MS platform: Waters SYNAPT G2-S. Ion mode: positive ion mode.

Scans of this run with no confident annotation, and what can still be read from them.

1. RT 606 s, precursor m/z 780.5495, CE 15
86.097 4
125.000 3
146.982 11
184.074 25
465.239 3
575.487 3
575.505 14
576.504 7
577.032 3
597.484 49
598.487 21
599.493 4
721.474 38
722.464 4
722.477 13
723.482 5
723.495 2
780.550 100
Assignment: A weak lead: PC 34:2, C42H80NO8P, [M+Na]+. The spectrum may be mixed.
Peaks: 86.097 C5H12N+; 146.982 C2H5NaO4P+; 465.239 C23H39NaO6P+; 721.474 C39H71NaO8P+ (loss of C3H9N); 723.495 C39H73NaO8P+ (loss of C3H7N); 780.550 C42H80NNaO8P+ (precursor)

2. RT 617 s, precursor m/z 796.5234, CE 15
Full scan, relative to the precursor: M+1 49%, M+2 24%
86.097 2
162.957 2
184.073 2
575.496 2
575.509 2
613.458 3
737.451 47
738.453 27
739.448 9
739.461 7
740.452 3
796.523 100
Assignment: Probably PC 34:2, C42H80NO8P, as [M+K]+. This ion alone may not settle the call.
Peaks: 162.957 C2H5KO4P+; 737.451 C39H71KO8P+ (loss of C3H9N); 738.453 C38H70KNO8P+ (loss of C4H10); 739.461 C38H71KNO8P+•; 796.523 C42H80KNO8P+ (precursor)

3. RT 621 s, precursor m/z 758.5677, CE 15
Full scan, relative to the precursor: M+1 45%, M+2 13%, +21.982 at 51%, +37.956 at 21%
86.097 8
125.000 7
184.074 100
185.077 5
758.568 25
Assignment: A weak lead: PC 34:2, C42H80NO8P, [M+H]+.
Peaks: 86.097 C5H12N+; 125.000 C2H6O4P+; 184.074 C5H15NO4P+; 758.568 C42H81NO8P+ (precursor)

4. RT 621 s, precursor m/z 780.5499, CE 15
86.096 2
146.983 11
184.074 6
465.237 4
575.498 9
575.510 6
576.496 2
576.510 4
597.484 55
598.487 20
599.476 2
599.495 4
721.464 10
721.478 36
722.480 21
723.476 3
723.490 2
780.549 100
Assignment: A weak lead: PC 34:2, C42H80NO8P, [M+Na]+. The spectrum may be mixed.
Peaks: 146.983 C2H5NaO4P+; 465.237 C23H39NaO6P+; 721.478 C39H71NaO8P+ (loss of C3H9N); 780.549 C42H80NNaO8P+ (precursor)

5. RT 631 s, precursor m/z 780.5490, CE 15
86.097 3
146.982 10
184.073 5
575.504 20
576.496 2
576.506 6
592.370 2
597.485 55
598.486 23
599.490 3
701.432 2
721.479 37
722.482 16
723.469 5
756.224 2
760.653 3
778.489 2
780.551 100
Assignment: A weak lead: PC 34:2, C42H80NO8P, [M+Na]+. The spectrum may be mixed.
Peaks: 86.097 C5H12N+; 146.982 C2H5NaO4P+; 592.370 C31H56NNaO6P+; 721.479 C39H71NaO8P+ (loss of C3H9N); 780.551 C42H80NNaO8P+ (precursor)

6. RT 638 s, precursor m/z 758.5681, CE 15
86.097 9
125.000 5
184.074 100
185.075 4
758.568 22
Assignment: A weak lead: PC 34:2, C42H80NO8P, [M+H]+. The spectrum may be mixed.
Peaks: 86.097 C5H12N+; 125.000 C2H6O4P+; 184.074 C5H15NO4P+; 758.568 C42H81NO8P+ (precursor)

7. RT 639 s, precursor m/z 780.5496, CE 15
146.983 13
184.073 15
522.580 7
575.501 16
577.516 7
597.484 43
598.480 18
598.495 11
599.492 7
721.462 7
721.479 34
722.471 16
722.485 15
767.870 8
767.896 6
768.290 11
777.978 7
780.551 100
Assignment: Probably PC 34:2, C42H80NO8P, as [M+Na]+. The spectrum may be mixed.
Peaks: 146.983 C2H5NaO4P+; 721.479 C39H71NaO8P+ (loss of C3H9N); 722.471 C38H70NNaO8P+ (loss of C4H10); 722.485 C39H72NaO8P+•; 780.551 C42H80NNaO8P+ (precursor)

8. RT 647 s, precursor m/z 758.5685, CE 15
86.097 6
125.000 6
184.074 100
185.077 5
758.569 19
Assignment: Lipid PC 34:2 (C42H80NO8P, [M+H]+); chains and positions are not fixed. A better scan would help confirm this. The spectrum may be mixed.
Peaks: 86.097 C5H12N+; 125.000 C2H6O4P+; 184.074 C5H15NO4P+; 758.569 C42H81NO8P+ (precursor)

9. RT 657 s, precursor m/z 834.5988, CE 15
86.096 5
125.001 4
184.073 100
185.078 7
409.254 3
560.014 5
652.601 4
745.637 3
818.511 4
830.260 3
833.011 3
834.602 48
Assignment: C48H85NO8P+; most likely C48H84NO8P as [M+H]+. No structure assigned. A better scan would help confirm this. The spectrum may be mixed.
Peaks: 86.096 C5H12N+; 184.073 C5H15NO4P+; 834.602 C48H85NO8P+ (precursor)

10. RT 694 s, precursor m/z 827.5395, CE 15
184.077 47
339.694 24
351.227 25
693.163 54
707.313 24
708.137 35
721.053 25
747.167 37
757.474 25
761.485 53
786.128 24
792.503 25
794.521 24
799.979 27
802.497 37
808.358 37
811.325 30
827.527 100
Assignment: Ion formula probably C46H78NNaO8P+. What was isolated is the M+1 isotope of that ion. The spectrum may be mixed.

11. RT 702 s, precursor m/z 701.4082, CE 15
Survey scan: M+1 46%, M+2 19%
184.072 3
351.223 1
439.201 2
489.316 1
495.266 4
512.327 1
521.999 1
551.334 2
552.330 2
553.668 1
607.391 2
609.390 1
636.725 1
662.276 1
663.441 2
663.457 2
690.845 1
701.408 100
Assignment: No confident match or formula.

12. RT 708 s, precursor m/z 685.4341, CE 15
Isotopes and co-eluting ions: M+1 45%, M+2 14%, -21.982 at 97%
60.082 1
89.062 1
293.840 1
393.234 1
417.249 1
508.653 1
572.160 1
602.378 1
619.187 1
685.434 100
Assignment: The ion is C42H63NaO4P+. This ion alone may not settle the call.

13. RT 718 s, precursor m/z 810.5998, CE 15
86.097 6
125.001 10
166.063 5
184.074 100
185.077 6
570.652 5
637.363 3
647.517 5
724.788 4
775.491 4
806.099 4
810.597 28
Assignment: Lipid PC 38:4 (C46H84NO8P, [M+H]+); chains and positions are not fixed. A better scan would help confirm this. The spectrum may be mixed.
Peaks: 86.097 C5H12N+; 125.001 C2H6O4P+; 166.063 C5H13NO3P+; 184.074 C5H15NO4P+; 647.517 C40H72O4P+; 810.597 C46H85NO8P+ (precursor)

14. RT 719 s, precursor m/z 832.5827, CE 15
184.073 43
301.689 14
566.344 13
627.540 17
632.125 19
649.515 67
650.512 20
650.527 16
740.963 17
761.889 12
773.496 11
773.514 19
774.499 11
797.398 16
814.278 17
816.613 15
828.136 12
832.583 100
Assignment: A weak lead: PC 40:7, C48H82NO8P, [M+H]+. The spectrum may be mixed.

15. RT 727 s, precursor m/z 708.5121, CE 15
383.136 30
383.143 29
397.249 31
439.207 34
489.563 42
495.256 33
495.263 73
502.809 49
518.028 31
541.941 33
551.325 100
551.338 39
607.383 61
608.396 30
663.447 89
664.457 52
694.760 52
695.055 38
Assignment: Candidate ion formulas, none certain: C37H75NO9P+ (score 0.12, explains 58%). The spectrum may be mixed.

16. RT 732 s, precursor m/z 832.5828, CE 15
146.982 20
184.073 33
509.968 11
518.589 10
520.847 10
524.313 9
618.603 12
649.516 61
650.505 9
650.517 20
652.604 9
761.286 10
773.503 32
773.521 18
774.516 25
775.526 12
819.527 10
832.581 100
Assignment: Ion formula probably C46H84NNaO8P+. A better scan would help confirm this. The spectrum may be mixed.

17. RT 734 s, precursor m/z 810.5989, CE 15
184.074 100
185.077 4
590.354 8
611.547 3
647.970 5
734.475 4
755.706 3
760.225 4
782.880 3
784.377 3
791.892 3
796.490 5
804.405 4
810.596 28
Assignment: C46H85NO8P+; most likely C46H84NO8P as [M+H]+. No structure assigned. The spectrum may be mixed.
Peaks: 184.074 C5H15NO4P+; 810.596 C46H85NO8P+ (precursor)

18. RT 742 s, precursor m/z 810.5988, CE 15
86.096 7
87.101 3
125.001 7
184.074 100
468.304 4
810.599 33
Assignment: C46H85NO8P+; most likely C46H84NO8P as [M+H]+. No structure assigned. A better scan would help confirm this. The spectrum may be mixed.
Peaks: 86.096 C5H12N+; 125.001 C2H6O4P+; 184.074 C5H15NO4P+; 810.599 C46H85NO8P+ (precursor)

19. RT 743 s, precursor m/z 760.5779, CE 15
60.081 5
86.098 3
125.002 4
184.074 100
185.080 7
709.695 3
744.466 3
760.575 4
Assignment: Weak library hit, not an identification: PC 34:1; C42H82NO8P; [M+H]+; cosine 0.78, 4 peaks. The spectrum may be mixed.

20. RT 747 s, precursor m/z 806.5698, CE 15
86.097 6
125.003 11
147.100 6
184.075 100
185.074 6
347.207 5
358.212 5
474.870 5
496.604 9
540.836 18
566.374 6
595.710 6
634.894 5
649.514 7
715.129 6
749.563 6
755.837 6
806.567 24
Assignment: Probably PC 38:6, C46H80NO8P, as [M+H]+. The spectrum may be mixed.
Peaks: 86.097 C5H12N+; 806.567 C46H81NO8P+ (precursor)

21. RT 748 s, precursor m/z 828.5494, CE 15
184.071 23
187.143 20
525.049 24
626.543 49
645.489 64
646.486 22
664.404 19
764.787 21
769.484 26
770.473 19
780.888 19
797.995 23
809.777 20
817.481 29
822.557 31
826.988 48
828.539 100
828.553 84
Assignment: Ion formula probably C46H80NNaO8P+. A better scan would help confirm this. The spectrum may be mixed.

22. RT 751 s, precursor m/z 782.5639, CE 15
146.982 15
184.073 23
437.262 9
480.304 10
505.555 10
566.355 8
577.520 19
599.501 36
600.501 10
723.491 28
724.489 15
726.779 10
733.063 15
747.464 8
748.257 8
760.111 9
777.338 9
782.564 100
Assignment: Ion formula probably C42H82NNaO8P+. The spectrum may be mixed.

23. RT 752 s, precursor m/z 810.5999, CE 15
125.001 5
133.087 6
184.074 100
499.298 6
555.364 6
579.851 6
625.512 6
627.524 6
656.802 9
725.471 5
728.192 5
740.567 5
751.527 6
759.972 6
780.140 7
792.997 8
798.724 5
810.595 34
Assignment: Probably PC 38:4, C46H84NO8P, as [M+H]+. The spectrum may be mixed.
Peaks: 125.001 C2H6O4P+; 184.074 C5H15NO4P+; 751.527 C43H76O8P+ (loss of C3H9N); 810.595 C46H85NO8P+ (precursor)

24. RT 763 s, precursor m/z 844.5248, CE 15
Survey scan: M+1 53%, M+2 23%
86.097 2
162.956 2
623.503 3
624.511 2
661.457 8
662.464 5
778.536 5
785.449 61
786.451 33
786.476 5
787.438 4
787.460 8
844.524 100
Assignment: A weak lead: PC 38:6, C46H80NO8P, [M+K]+. This ion alone may not settle the call.
Peaks: 785.449 C43H71KO8P+ (loss of C3H9N); 786.451 C42H70KNO8P+ (loss of C4H10); 787.460 C42H71KNO8P+•; 844.524 C46H80KNO8P+ (precursor)

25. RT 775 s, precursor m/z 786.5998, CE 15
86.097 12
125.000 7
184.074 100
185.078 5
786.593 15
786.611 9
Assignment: The ion is C44H85NO8P+. A better scan would help confirm this. The spectrum may be mixed.
Peaks: 86.097 C5H12N+; 125.000 C2H6O4P+; 184.074 C5H15NO4P+; 786.593 C44H85NO8P+ (precursor); 786.611 C44H85NO8P+ (precursor)
